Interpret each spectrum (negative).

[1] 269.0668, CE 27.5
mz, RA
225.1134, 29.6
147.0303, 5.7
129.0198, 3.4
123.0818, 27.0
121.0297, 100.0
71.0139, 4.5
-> Likely formula C12H14O7 ([M-H]-, ion C12H13O7-).
Assigned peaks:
  71.0139: C3H3O2-
  121.0297: C7H5O2-
  123.0818: C8H11O-
  147.0303: C5H7O5-

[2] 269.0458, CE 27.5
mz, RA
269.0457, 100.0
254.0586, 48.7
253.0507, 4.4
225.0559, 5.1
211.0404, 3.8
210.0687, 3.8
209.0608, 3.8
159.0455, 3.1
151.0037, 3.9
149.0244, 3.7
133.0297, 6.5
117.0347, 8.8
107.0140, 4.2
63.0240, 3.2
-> Ion formula C15H9O5-; adduct and structure open.

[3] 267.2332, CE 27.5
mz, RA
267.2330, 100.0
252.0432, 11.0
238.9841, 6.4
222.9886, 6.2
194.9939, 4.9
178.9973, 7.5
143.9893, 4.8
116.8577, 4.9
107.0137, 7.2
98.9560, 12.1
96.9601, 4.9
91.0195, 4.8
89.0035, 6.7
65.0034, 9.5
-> Best ion formula, uncertain: C17H31O2-.

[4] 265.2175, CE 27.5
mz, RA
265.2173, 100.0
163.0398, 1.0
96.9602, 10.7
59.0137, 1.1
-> Ion formula C17H29O2-; adduct and structure open.

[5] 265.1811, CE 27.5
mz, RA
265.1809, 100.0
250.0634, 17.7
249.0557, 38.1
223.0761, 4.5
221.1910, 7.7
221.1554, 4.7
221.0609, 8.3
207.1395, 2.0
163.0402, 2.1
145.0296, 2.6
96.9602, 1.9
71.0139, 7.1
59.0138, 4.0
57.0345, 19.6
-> Likely formula C16H26O3 ([M-H]-, ion C16H25O3-).

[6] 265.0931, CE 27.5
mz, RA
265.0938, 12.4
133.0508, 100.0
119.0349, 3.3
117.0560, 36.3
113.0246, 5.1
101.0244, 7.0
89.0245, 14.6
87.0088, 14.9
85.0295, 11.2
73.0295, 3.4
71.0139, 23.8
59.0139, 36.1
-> Likely formula C10H18O8 ([M-H]-, ion C10H17O8-).
Assigned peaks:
  59.0139: C2H3O2-
  71.0139: C3H3O2-
  85.0295: C4H5O2-
  87.0088: C3H3O3-
  89.0245: C3H5O3-
  101.0244: C4H5O3-
  113.0246: C5H5O3-
  117.0560: C5H9O3-
  133.0508: C5H9O4-
  265.0938: C10H17O8- precursor

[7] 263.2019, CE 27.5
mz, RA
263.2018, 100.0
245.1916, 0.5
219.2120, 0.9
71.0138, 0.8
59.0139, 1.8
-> A weak lead: FA 17:3, C17H28O2, [M-H]-.
Assigned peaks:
  59.0139: C2H3O2-
  71.0138: C3H3O2-
  219.2120: C16H27- (loss of CO2)
  245.1916: C17H25O- (loss of H2O)
  263.2018: C17H27O2- precursor

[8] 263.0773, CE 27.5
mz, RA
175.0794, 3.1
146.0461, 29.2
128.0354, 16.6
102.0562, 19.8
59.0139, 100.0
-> Best ion formula, uncertain: C10H15O8-. This spectrum alone may not be enough to confirm it.
Assigned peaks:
  59.0139: C2H3O2-

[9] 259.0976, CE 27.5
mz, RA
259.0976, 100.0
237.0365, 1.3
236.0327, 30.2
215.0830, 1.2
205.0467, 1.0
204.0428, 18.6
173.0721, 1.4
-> Ion formula C15H15O4-; adduct and structure open.

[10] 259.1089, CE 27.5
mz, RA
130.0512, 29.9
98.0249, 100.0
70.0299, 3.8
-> [M-H]- of C14H16N2O3; best candidate, uncertain: methyl (2S)-2-acetamido-3-(1H-indol-3-yl)propanoate, COC(=O)C(Cc1c[nH]c2ccccc12)NC(C)=O. Class: Carboxylic acids and derivatives.
Structure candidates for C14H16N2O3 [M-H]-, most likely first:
  methyl (2S)-2-acetamido-3-(1H-indol-3-yl)propanoate, COC(=O)C(Cc1c[nH]c2ccccc12)NC(C)=O 0.60
  methyl N-[(2R)-1-(1H-indol-3-yl)-3-oxobutan-2-yl]carbamate, COC(=O)NC(Cc1c[nH]c2ccccc12)C(C)=O 0.07
  other 0.33
Assigned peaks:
  98.0249: C4H4NO2-
  130.0512: C5H8NO3-

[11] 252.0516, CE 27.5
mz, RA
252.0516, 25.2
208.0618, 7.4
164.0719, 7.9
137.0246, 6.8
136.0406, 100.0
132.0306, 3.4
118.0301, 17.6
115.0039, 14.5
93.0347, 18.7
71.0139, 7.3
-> [M-H]- of C11H11NO6, probably N-Salicyloylaspartic acid, O=C(O)CC(NC(=O)c1ccccc1O)C(=O)O. Class: Carboxylic acids and derivatives.
Structure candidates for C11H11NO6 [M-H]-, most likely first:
  N-Salicyloylaspartic acid, O=C(O)CC(NC(=O)c1ccccc1O)C(=O)O 0.74
  other 0.26
Assigned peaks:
  71.0139: C3H3O2-
  93.0347: C6H5O- (*c1ccccc1O)
  115.0039: C4H3O4- (*C(CC(=O)O)C(=O)O)
  118.0301: C7H4NO-
  136.0406: C7H6NO2- (*NC(=O)c1ccccc1O)
  137.0246: C7H5O3-
  164.0719: C9H10NO2- (loss of C2O4)
  208.0618: C10H10NO4- (loss of CO2)
  252.0516: C11H10NO6- precursor

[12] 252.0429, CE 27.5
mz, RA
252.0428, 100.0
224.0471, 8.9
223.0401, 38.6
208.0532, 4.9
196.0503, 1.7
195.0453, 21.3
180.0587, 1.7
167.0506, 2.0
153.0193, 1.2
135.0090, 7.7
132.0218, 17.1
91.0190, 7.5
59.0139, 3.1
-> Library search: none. Formula: undetermined. Precursor loses CO to 224.0471, CO2 to 208.0532. By mass alone: 59.0139 C2H3O2-.

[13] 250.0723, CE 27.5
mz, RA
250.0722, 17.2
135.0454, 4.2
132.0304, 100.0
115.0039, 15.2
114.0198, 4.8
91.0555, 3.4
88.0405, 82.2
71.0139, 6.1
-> [M-H]- of C12H13NO5, probably Phenylacetylaspartic acid, O=C(O)CC(NC(=O)Cc1ccccc1)C(=O)O. Class: Carboxylic acids and derivatives.
Structure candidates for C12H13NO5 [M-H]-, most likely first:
  Phenylacetylaspartic acid, O=C(O)CC(NC(=O)Cc1ccccc1)C(=O)O 0.85
  other 0.15
Assigned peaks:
  71.0139: C3H3O2-
  88.0405: C3H6NO2-
  114.0198: C4H4NO3-
  115.0039: C4H3O4- (*C(CC(=O)O)C(=O)O)
  132.0304: C4H6NO4- (*NC(CC(=O)O)C(=O)O)
  135.0454: C8H7O2-
  250.0722: C12H12NO5- precursor

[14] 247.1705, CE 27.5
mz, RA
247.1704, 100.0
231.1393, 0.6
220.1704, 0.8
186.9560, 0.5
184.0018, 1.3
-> Ion formula C16H23O2-; adduct and structure open.

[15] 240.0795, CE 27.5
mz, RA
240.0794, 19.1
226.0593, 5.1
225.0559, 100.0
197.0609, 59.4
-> Likely metal adduct ion.

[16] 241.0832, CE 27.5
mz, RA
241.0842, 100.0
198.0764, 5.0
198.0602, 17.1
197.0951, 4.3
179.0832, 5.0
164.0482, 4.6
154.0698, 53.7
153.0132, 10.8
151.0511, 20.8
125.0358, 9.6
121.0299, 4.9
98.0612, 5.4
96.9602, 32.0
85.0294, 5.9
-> Best ion formula, uncertain: C10H13N2O5-. This spectrum alone may not be enough to confirm it.

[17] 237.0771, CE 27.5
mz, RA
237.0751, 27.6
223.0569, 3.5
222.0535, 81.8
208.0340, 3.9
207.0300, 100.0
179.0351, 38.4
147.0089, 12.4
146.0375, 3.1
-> [M-H]- of C12H14O5; probably Methyl sinapate, COC(=O)C=Cc1cc(OC)c(O)c(OC)c1 or a near isomer.
Structure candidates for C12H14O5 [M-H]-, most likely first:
  Methyl sinapate, COC(=O)C=Cc1cc(OC)c(O)c(OC)c1 0.35
  other 0.65
Assigned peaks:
  179.0351: C9H7O4- (loss of C3H6O)
  207.0300: C10H7O5- (loss of C2H6)
  222.0535: C11H10O5-•
  237.0751: C12H13O5- precursor

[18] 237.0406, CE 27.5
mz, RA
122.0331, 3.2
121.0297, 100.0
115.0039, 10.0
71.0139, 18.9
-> [M-H]- of C11H10O6; best candidate, uncertain: 2-(benzoyloxy)butanedioic acid, O=C(O)CC(OC(=O)c1ccccc1)C(=O)O. Class: Benzene and substituted derivatives.
Structure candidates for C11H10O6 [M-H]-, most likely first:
  2-(benzoyloxy)butanedioic acid, O=C(O)CC(OC(=O)c1ccccc1)C(=O)O 0.70
  other 0.30
Assigned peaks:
  71.0139: C3H3O2-
  115.0039: C4H3O4-
  121.0297: C7H5O2-

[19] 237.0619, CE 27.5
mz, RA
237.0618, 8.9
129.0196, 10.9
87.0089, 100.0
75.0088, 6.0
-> [M-H]- of C8H14O8; best candidate, uncertain: O=C(O)C(=O)CC(O)C(O)C(O)C(O)CO.
Structure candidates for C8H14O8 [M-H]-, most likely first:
  O=C(O)C(=O)CC(O)C(O)C(O)C(O)CO 0.52
  3-Deoxy-manno-oct-2-ulosonic acid, O=C(O)C1(O)CC(O)C(O)C(C(O)CO)O1 0.26
  other 0.22
Assigned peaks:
  75.0088: C2H3O3-
  87.0089: C3H3O3-
  129.0196: C5H5O4-
  237.0618: C8H13O8- precursor

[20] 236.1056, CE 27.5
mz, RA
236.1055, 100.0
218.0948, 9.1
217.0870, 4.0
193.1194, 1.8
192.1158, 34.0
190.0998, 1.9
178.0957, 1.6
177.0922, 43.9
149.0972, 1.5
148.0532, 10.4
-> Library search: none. Formula candidates: C9H19NO4P-, score 0.11. Precursor loses H2O to 218.0948, CO2 to 192.1158.

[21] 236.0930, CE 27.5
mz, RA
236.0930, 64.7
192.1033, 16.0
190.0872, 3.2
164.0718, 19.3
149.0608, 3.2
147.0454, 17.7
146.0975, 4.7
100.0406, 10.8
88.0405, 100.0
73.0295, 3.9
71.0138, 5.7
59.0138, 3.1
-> Tentatively 1-carboxyethylphenylalanine, CC(NC(Cc1ccccc1)C(=O)O)C(=O)O or a related isomer (C12H15NO4, [M-H]-). Class: Carboxylic acids and derivatives.
Structure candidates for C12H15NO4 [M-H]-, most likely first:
  1-carboxyethylphenylalanine, CC(NC(Cc1ccccc1)C(=O)O)C(=O)O 0.34
  other 0.66
Assigned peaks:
  71.0138: C3H3O2-
  88.0405: C3H6NO2-
  100.0406: C4H6NO2-
  146.0975: C10H12N- (loss of C2H2O4)
  147.0454: C9H7O2- (loss of C3H7NO2)
  164.0718: C9H10NO2- (loss of C3H4O2)
  192.1033: C11H14NO2- (loss of CO2)
  236.0930: C12H14NO4- precursor

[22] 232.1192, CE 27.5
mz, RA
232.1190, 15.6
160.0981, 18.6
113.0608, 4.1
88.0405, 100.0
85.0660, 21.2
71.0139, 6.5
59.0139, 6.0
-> Likely formula C10H19NO5 ([M-H]-, ion C10H18NO5-).
Structure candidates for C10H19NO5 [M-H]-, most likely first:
  CC(C)(CCO)C(O)C(=O)NCCC(=O)O 0.24
  CC(O)C(C)(C)C(O)C(=O)NCCC(=O)O 0.05
  CCC(C)(CO)C(O)C(=O)NCCC(=O)O (in silico) 0.05
  other 0.66
Assigned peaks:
  59.0139: C2H3O2-
  71.0139: C3H3O2-
  85.0660: C5H9O-
  88.0405: C3H6NO2-
  113.0608: C6H9O2-
  160.0981: C7H14NO3- (loss of C3H4O2)
  232.1190: C10H18NO5- precursor

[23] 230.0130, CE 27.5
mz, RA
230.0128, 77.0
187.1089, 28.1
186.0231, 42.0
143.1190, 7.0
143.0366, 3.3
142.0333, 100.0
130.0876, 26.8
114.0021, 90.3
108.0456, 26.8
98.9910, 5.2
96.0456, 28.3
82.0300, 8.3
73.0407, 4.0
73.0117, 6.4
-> [M-H]- of C8H9NO5S; best candidate, uncertain: O=C(O)C1CSC2(C(=O)O)CCC(=O)N12. Class: Carboxylic acids and derivatives.
Structure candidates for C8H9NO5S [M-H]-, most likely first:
  O=C(O)C1CSC2(C(=O)O)CCC(=O)N12 0.52
  other 0.48
Assigned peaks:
  73.0117: C3H5S-
  82.0300: C4H4NO-
  96.0456: C5H6NO-
  98.9910: C4H3OS-
  108.0456: C6H6NO-
  114.0021: C4H4NOS-
  142.0333: C6H8NOS- (loss of C2O4)
  186.0231: C7H8NO3S- (loss of CO2)
  230.0128: C8H8NO5S- precursor

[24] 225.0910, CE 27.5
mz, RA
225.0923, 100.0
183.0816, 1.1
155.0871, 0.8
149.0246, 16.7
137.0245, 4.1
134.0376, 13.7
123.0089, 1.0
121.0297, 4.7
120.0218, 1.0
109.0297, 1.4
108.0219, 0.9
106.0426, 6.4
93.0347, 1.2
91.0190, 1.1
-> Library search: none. Formula: undetermined. By mass alone: 109.0297 C6H5O2-, 93.0347 C6H5O-.

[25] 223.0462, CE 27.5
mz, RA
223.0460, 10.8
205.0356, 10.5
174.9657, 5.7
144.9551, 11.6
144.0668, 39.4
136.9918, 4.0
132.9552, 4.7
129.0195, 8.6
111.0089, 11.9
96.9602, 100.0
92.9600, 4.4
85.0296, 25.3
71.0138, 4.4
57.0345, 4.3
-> Best ion formula, uncertain: C7H11O8-. Much of the strong signal is not assigned to this ion.

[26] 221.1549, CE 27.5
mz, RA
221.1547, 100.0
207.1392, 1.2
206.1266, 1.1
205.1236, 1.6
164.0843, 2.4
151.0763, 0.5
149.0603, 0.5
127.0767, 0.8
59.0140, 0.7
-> [M-H]- of C14H22O2; best candidate, uncertain: 2,5-Di-tert-butylhydroquinone, CC(C)(C)c1cc(O)c(C(C)(C)C)cc1O. Class: Benzene and substituted derivatives.
Structure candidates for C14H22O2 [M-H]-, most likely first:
  2,5-Di-tert-butylhydroquinone, CC(C)(C)c1cc(O)c(C(C)(C)C)cc1O 0.69
  2,6-Di-tert-butylhydroquinone, CC(C)(C)c1cc(O)cc(C(C)(C)C)c1O 0.06
  other 0.25
Assigned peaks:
  59.0140: C2H3O2-
  127.0767: C7H11O2- (loss of C7H10)
  149.0603: C9H9O2- (loss of C5H12)
  151.0763: C9H11O2- (loss of C5H10)
  164.0843: C10H12O2-•
  205.1236: C13H17O2- (loss of CH4)
  207.1392: C13H19O2- (loss of CH2)
  221.1547: C14H21O2- precursor

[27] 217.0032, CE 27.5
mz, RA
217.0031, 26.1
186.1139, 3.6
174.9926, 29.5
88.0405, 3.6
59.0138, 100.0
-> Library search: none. Formula: undetermined. Precursor loses C2H2O to 174.9926. By mass alone: 59.0138 C2H3O2-.

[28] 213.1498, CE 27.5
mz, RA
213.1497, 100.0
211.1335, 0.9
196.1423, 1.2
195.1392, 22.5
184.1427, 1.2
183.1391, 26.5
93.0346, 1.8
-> Likely formula C12H22O3 ([M-H]-, ion C12H21O3-).
Assigned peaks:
  93.0346: C6H5O-
  183.1391: C11H19O2- (loss of CH2O)
  195.1392: C12H19O2- (loss of H2O)
  213.1497: C12H21O3- precursor

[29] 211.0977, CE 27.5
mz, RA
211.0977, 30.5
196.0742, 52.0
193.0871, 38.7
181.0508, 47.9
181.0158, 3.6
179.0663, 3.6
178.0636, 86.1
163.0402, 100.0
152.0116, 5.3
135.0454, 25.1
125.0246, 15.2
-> Tentatively CCC(O)c1cc(OC)c(O)c(OC)c1 or a related isomer (C11H16O4, [M-H]-).
Structure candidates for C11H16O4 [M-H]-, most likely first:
  CCC(O)c1cc(OC)c(O)c(OC)c1 0.26
  other 0.74
Assigned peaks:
  125.0246: C6H5O3- (loss of C5H10O)
  135.0454: C8H7O2- (loss of C3H8O2)
  163.0402: C9H7O3- (loss of C2H8O)
  178.0636: C10H10O3-•
  181.0508: C9H9O4- (loss of C2H6)
  193.0871: C11H13O3- (loss of H2O)
  196.0742: C10H12O4-•
  211.0977: C11H15O4- precursor

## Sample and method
Organism listed for the study: Amorpha fruticosa
Acquired on: Q Exactive
Project: Reference metabolome of Amorpha fruticosa, several tissues, redundant spectra removed
